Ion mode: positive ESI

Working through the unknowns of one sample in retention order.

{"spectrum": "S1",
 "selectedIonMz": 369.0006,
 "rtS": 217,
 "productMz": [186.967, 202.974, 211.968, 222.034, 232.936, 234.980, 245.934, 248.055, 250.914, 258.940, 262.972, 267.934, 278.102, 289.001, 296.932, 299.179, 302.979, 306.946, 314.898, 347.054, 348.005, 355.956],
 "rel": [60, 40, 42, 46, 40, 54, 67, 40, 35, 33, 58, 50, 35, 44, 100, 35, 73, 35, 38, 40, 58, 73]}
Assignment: Likely inorganic or metal-containing ion. (p = 0.65)

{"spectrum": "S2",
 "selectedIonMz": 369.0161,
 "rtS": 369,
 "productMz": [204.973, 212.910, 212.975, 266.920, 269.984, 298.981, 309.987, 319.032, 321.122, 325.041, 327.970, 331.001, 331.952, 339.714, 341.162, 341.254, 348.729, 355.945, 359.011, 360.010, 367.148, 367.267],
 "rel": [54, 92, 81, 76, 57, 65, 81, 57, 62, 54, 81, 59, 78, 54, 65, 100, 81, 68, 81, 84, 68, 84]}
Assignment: Likely inorganic or metal-containing ion. (p = 0.65)

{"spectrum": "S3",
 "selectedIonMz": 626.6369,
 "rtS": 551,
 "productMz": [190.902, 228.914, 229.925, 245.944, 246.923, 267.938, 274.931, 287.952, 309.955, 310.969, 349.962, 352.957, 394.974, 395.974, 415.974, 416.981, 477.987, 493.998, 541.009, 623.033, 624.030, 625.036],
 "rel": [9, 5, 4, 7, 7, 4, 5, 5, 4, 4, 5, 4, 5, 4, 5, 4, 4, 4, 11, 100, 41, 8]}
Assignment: Likely inorganic or metal-containing ion. (p = 0.65)

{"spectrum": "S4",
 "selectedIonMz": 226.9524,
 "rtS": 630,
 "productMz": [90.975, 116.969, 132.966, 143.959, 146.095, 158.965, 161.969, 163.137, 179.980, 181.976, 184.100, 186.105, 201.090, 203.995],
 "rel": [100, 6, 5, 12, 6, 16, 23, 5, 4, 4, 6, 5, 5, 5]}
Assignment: Probably not a sample metabolite as such: salt cluster ion, C3HO4F3Na3+. (p = 0.97)
